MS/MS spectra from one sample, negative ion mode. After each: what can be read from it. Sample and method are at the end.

dict(id="S1", precursor_mz=826.4889, precursor_charge="1-", ce=28, mz_array=[255.2333,465.3042,452.2791,466.3085,826.4824,808.4789,121.0663,78.9588,766.5026,96.9606,347.2612,196.0392,97.0296,467.3047,140.0124,162.0684,373.2030,281.2502], intensity_array=[100.0,41.5,31.6,28.4,22.2,14.7,13.8,12.6,12.2,11.9,11.2,10.5,10.0,9.2,8.8,8.1,8.1,7.9], ann=["C16H31O2-","","C21H43NO7P-","C26H45NO4P-","C43H73NO12P- precursor","C43H71NO11P- (loss of H2O)","C8H9O-","O3P-","","","C22H35O3-","C5H11NO5P-","C5H5O2-","","C2H7NO4P-","","C22H29O5-","C18H33O2-"])
Assignment: Likely the lipid PE 38:6;O4 (C43H74NO12P, [M-H]-). Confidence 0.71. Retention 7.2 min.

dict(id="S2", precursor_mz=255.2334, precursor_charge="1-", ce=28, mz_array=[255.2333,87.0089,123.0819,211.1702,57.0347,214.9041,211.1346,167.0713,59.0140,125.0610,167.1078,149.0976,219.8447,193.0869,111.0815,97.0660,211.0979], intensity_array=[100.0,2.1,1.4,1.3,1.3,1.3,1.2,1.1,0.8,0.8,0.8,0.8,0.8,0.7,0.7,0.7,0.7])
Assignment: C16H31O2-; most likely C16H32O2 as [M-H]-. No structure assigned. Retention 7.3 min.

dict(id="S3", precursor_mz=602.4457, precursor_charge="1-", ce=28, mz_array=[602.4466,350.2379,392.2472,348.2222,277.1230,362.2388,66.9383,336.2206,146.0823,278.1248,390.2312,300.9826,351.2402,300.9411,404.2492,66.9426,255.2336,556.3883], intensity_array=[100.0,17.9,5.3,4.5,3.1,2.8,2.6,2.6,1.8,1.7,1.6,1.4,1.4,1.2,1.2,1.1,1.0,1.0], ann=["C33H64NO6S- precursor","C17H36NO4S-","C19H38NO5S-","C17H34NO4S-","","C18H36NO4S-","","C16H34NO4S-","C6H12NO3-","","C19H36NO5S-","","","","C20H38NO5S- (loss of C13H26O)","","C16H31O2-",""])
Assignment: Ion formula probably C33H64NO6S-. Confidence 0.51. Retention 7.4 min.
Ranked candidates for C33H65NO6S [M-H]-: CCCCCCC=CCCCCCCC(O)C(=O)N(CC(O)CCCCCCCCCCCCCC)CS(=O)(=O)O, p=0.08; CCCCCCCCC=CCCCCC(O)C(=O)NC(CS(=O)(=O)O)C(O)CCCCCCCCCCCCCC, p=0.03; not listed, p=0.89

dict(id="S4", precursor_mz=860.5668, precursor_charge="1-", ce=28, mz_array=[281.2488,347.2599,800.5443,826.5623,337.2389,255.2334,78.9588,283.2642,293.2143,61.9883,152.9960,241.0114,365.2689,279.2326,256.2358,140.0116,282.2530,300.9592], intensity_array=[100.0,90.2,63.3,50.5,40.8,39.6,21.3,17.3,14.6,12.7,11.6,11.3,10.4,10.2,9.4,8.3,7.5,7.1], ann=["C18H33O2-","C22H35O3-","C43H79NO10P- (loss of C2H4O2)","","C20H33O4-","C16H31O2-","O3P-","C18H35O2-","C21H27N-•","","C3H6O5P-","C6H10O8P-","C22H37O4-","C18H31O2-","","C2H7NO4P-","",""])
Assignment: Ion formula probably C45H83NO12P-. Another ion of the same compound would help confirm this. Confidence 0.70. Retention 7.3 min.

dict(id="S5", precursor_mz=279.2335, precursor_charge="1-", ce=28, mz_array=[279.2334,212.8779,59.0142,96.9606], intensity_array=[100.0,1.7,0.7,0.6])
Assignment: Ion formula probably C18H31O2-. This scan alone may not settle the call. Retention 7.0 min.

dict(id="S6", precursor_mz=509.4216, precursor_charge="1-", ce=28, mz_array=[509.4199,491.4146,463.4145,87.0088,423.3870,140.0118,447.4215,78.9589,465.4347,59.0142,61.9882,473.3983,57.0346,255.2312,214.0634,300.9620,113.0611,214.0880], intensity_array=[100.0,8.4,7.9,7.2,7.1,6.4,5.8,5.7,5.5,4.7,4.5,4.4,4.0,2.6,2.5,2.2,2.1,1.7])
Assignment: Composition C31H57O5-; not identified further. Retention 6.9 min.

dict(id="S7", precursor_mz=327.2341, precursor_charge="1-", ce=28, mz_array=[327.2321,283.2437,59.0141,281.2849,229.1968,281.2478,57.0347,309.2435,255.2325,87.0090,75.0081,71.0129,89.0249,83.0499,97.0660,284.2440,300.9689,191.1797], intensity_array=[100.0,48.5,25.8,18.8,10.2,6.8,6.3,6.0,4.2,3.9,3.6,3.6,3.4,3.3,3.2,3.2,2.8,2.8], ann=["C22H31O2- precursor","C21H31- (loss of CO2)","C2H3O2-","","C17H25- (loss of C5H6O2)","","C3H5O-","","","","","","","C5H7O-","C6H9O-","","",""])
Assignment: Tentatively the lipid FA 22:6 (C22H32O2, [M-H]-). Confidence 0.69. Retention 6.9 min.

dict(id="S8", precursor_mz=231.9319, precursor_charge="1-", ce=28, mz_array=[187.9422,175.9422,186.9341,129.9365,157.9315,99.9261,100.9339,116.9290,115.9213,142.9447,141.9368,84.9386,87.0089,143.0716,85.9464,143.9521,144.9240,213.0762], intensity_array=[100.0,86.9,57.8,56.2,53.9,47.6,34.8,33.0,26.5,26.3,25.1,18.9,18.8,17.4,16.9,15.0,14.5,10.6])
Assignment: Reads as inorganic or metal-containing ion. Confidence 0.80. Retention 6.9 min.

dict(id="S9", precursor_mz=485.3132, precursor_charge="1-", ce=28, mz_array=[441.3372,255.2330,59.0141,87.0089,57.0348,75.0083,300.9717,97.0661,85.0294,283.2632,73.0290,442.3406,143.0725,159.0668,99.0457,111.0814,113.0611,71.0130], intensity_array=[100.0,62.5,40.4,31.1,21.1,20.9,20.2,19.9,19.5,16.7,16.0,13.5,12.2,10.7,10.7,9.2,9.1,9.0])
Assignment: Fragments with one fitting formula: 159.0668 C7H11O4-, 113.0611 C6H9O2-, 99.0457 C5H7O2-, 97.0661 C6H9O-, 87.0089 C3H3O3-, 85.0294 C4H5O2-, 75.0083 C2H3O3-, 73.0290 C3H5O2-, 59.0141 C2H3O2-, 57.0348 C3H5O-. Retention 6.9 min.

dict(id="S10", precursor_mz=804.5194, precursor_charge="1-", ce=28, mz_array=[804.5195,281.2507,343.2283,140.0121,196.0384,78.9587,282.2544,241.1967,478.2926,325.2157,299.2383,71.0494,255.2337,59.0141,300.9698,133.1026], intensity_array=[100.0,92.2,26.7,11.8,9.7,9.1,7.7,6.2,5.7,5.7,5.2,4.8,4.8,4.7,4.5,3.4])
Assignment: Composition C45H75NO9P-; not identified further. Retention 7.4 min.

dict(id="S11", precursor_mz=818.5569, precursor_charge="1-", ce=28, mz_array=[295.2287,758.5356,255.2332,759.5404,277.2167,296.2312,283.2643,78.9588,281.2495,61.9883,480.3082,256.2378,224.0692,168.0437,279.2328], intensity_array=[100.0,64.2,53.4,10.7,7.6,7.3,6.7,6.3,6.1,4.7,4.2,4.1,3.7,3.6,3.0], ann=["C18H31O3-","C41H77NO9P- (loss of C2H4O2)","C16H31O2-","","C18H29O2-","","C18H35O2-","O3P-","C18H33O2-","","","","","",""])
Assignment: Tentatively the lipid PC 34:2;O (C42H80NO9P, [M+HCOO]-). Confidence 0.69. Retention 7.3 min.

dict(id="S12", precursor_mz=699.4331, precursor_charge="1-", ce=28, mz_array=[255.2333,75.0083,256.2365,213.1784,81.0345,139.1131], intensity_array=[100.0,9.1,5.7,3.9,3.6,3.3], ann=["C16H31O2-","C2H3O3-","","","",""])
Assignment: Ion formula probably C37H63O12-. Confidence 0.51. Retention 7.4 min.

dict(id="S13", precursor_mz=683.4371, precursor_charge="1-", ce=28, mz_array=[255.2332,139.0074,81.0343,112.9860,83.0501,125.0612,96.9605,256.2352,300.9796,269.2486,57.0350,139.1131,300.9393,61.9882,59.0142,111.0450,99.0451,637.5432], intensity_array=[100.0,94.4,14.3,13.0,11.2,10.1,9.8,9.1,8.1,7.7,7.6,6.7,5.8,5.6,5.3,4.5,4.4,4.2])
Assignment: Fragments with one fitting formula: 139.1131 C9H15O-, 125.0612 C7H9O2-, 83.0501 C5H7O-, 59.0142 C2H3O2-, 57.0350 C3H5O-. Retention 7.4 min.

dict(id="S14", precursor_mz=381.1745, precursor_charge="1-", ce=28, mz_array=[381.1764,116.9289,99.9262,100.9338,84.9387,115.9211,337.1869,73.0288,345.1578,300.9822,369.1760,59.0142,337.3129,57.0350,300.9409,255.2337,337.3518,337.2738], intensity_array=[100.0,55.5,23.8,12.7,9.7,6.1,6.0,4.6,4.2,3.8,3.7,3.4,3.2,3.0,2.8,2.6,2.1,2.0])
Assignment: Fragments with one fitting formula: 59.0142 C2H3O2-, 57.0350 C3H5O-. Retention 7.2 min.

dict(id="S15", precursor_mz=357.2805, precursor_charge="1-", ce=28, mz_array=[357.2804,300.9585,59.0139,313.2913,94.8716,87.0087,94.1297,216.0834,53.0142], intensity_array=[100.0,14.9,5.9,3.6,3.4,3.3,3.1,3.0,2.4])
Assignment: Ion formula probably C24H37O2-. Retention 7.1 min.

dict(id="S16", precursor_mz=493.4265, precursor_charge="1-", ce=28, mz_array=[493.4276,449.4392,475.4167,431.4274,59.0141,450.4413,73.0287,57.0347,476.4162,96.9604,87.0088,300.9703,433.3701,61.9882,97.0660,99.0459,255.2334,256.2314], intensity_array=[100.0,13.8,9.6,3.6,2.1,2.0,1.7,1.7,1.5,1.4,1.3,1.2,1.2,1.2,1.0,0.9,0.8,0.8], ann=["C31H57O4- precursor","","C31H55O3- (loss of H2O)","C30H55O- (loss of CH2O3)","C2H3O2-","","C3H5O2-","C3H5O-","","","C3H3O3-","","C28H49O3- (loss of C3H8O)","","C6H9O-","C5H7O2-","C16H31O2-",""])
Assignment: Composition C31H57O4-; not identified further. Class: Fatty Acyls. Confidence 1.00. Retention 7.2 min.

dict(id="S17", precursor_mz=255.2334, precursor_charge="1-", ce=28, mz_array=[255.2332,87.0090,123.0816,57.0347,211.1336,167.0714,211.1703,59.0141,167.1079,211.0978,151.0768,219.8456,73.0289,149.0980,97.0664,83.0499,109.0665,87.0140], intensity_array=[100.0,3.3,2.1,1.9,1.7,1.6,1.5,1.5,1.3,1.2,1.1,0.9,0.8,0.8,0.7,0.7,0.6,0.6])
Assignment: C16H31O2-; most likely C16H32O2 as [M-H]-. No structure assigned. Retention 6.9 min.

dict(id="S18", precursor_mz=327.2340, precursor_charge="1-", ce=28, mz_array=[327.2325,281.2495,59.0141,283.2437,212.8374,229.1959,309.2437,300.9718,282.2515,284.2473,87.0088,281.2148,107.0870,127.0405,57.0348,212.0784], intensity_array=[100.0,73.7,70.8,47.8,9.7,9.2,9.2,5.9,4.7,4.7,4.1,3.7,2.6,2.5,2.4,2.3], ann=["C22H31O2- precursor","","C2H3O2-","C21H31- (loss of CO2)","","C17H25- (loss of C5H6O2)","","","","","","","","","",""])
Assignment: Composition C22H31O2-; not identified further. Class: Fatty Acyls. May be an in-source fragment. Confidence 0.99. Retention 7.3 min.

dict(id="S19", precursor_mz=465.3047, precursor_charge="1-", ce=28, mz_array=[465.3050,96.9604,421.4045,255.2334,57.0349,87.0088], intensity_array=[100.0,12.0,0.7,0.7,0.6,0.6], ann=["C27H45O4S- precursor","HO4S-","","C16H31O2-","C3H5O-","C3H3O3-"])
Assignment: [M-H]- of C27H46O4S; a weak lead is cholesterol sulfate, CC(C)CCCC(C)C1CCC2C3CC=C4CC(OS(=O)(=O)O)CCC4(C)C3CCC12C or something close to it. Class: Steroids and steroid derivatives. Confidence 0.62. Retention 7.0 min.
Ranked candidates for C27H46O4S [M-H]-: cholesterol sulfate, CC(C)CCCC(C)C1CCC2C3CC=C4CC(OS(=O)(=O)O)CCC4(C)C3CCC12C, p=0.41; CC(CCC(C)(C)C)C1CCC2C3CC=C4CC(OS(=O)(=O)O)CCC4(C)C3CCC12C, p=0.09; CC(C)CCCC(C)C1CC2C3CC=C4CC(OS(=O)(=O)O)CCC4(C)C3CCC2(C)C1, p=0.07; CCCCCCCCC1CCC2C3CC=C4CC(OS(=O)(=O)O)CCC4(C)C3CCC12C, p=0.03; 5a-cholest-7-en-3b-ol sulfate, CC(C)CCCC(C)C1CCC2C3=CCC4CC(OS(=O)(=O)O)CCC4(C)C3CCC21C, p=0.03; not listed, p=0.37

dict(id="S20", precursor_mz=331.2650, precursor_charge="1-", ce=28, mz_array=[331.2651,59.0142,87.0089,99.0457,287.2728,57.0348,97.0660,267.1239,73.0288,143.0714,271.1181,113.0608,300.9777,83.0497,71.0131,185.0828,153.0928,285.1355], intensity_array=[100.0,8.5,8.2,3.3,3.1,2.8,2.5,2.1,1.8,1.8,1.3,1.3,1.3,1.2,1.2,1.0,0.9,0.9], ann=["C22H35O2- precursor","C2H3O2-","","C5H7O2-","","C3H5O-","C6H9O-","","C3H5O2-","","","C6H9O2-","","C5H7O-","C3H3O2-","","C9H13O2- (loss of C13H22)",""])
Assignment: Tentatively the lipid FA 22:4 (C22H36O2, [M-H]-). This scan alone may not settle the call. Confidence 0.53. Retention 7.0 min.

dict(id="S21", precursor_mz=794.4991, precursor_charge="1-", ce=28, mz_array=[794.4970,255.2333,281.2483,359.2242,78.9587,140.0123,153.0918,59.0139,196.0378,452.2791,283.2642,57.0347,109.0296,69.0335,81.0342,341.2117,152.9964,256.2369], intensity_array=[100.0,87.6,13.0,12.3,11.8,10.1,8.2,8.0,7.7,7.4,6.4,5.9,5.7,5.6,5.1,5.0,4.8,4.6], ann=["C43H73NO10P- precursor","C16H31O2-","C18H33O2-","C22H31O4-","O3P-","C2H7NO4P-","C9H13O2-","C2H3O2-","C5H11NO5P-","C21H43NO7P-","C18H35O2-","C3H5O-","C6H5O2-","","C5H5O-","","C3H6O5P-",""])
Assignment: C43H73NO10P-; most likely C43H74NO10P as [M-H]-. No structure assigned. Class: Glycerophospholipids. Confidence 0.95. Retention 7.2 min.

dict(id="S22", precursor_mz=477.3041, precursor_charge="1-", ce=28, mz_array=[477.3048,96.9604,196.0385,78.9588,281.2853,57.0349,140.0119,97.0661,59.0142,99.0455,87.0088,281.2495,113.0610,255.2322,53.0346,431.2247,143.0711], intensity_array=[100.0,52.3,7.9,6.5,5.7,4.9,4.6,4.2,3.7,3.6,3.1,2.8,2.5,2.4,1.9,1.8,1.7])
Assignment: Fragments with one fitting formula: 99.0455 C5H7O2-, 97.0661 C6H9O-, 87.0088 C3H3O3-, 59.0142 C2H3O2-, 57.0349 C3H5O-. Formula candidates: C28H45O4S- 0.46. Retention 7.1 min.

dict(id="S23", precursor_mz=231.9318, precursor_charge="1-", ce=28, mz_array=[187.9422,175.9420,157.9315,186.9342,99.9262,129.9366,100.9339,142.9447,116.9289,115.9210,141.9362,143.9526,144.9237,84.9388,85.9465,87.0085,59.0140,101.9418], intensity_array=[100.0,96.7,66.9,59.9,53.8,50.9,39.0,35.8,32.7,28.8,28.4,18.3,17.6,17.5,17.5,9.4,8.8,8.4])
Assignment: Reads as inorganic or metal-containing ion. Confidence 0.80. Retention 7.2 min.

dict(id="S24", precursor_mz=423.3857, precursor_charge="1-", ce=28, mz_array=[423.3859,153.0562,255.2335,269.2482,387.2058,300.9584,61.9882,379.3600,111.0454,59.0141,167.0715,405.3383,105.8530,57.0347,97.0661,73.0288,381.3396,111.0815], intensity_array=[100.0,4.4,3.0,2.8,1.8,1.7,1.5,1.3,1.1,0.8,0.8,0.8,0.7,0.7,0.6,0.5,0.5,0.5], ann=["C27H51O3- precursor","","C16H31O2- (loss of C11H20O)","C17H33O2- (loss of C10H18O)","","","","C25H47O2- (loss of C2H4O)","C6H7O2-","C2H3O2-","","","","C3H5O-","C6H9O-","C3H5O2-","C24H45O3- (loss of C3H6)","C7H11O-"])
Assignment: Ion formula probably C27H51O3-. This scan alone may not settle the call. Confidence 0.84. Retention 6.9 min.

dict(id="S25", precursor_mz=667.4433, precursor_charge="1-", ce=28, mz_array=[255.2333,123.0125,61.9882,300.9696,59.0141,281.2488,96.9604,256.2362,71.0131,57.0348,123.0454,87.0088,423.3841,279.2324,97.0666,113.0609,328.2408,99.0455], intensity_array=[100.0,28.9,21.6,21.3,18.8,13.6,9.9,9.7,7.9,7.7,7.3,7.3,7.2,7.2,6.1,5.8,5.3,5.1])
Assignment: Fragments with one fitting formula: 123.0454 C7H7O2-, 113.0609 C6H9O2-, 99.0455 C5H7O2-, 97.0666 C6H9O-, 87.0088 C3H3O3-, 59.0141 C2H3O2-, 57.0348 C3H5O-. The spectrum may be mixed. Retention 7.4 min.

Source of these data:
Organism: Mus musculus
Instrument: Thermo Q Exactive HF hybrid Orbitrap
Material: liver
Medium: standard chow diet
Study: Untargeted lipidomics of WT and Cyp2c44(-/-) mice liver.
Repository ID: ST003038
